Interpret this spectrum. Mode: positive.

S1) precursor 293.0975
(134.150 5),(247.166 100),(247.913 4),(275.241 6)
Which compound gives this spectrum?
Tentative composition C10H17N2O8+. Another ion of the same compound would help confirm this. Much of the strong signal is not assigned to this ion. RT = 9.0 min

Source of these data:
Sample origin: Homo sapiens
Acquired on: LTQ Orbitrap Velos (Thermo Scientific)
Material: maternal plasma
Data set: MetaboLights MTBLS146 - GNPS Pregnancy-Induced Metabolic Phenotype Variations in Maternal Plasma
Tags: Homo sapiens
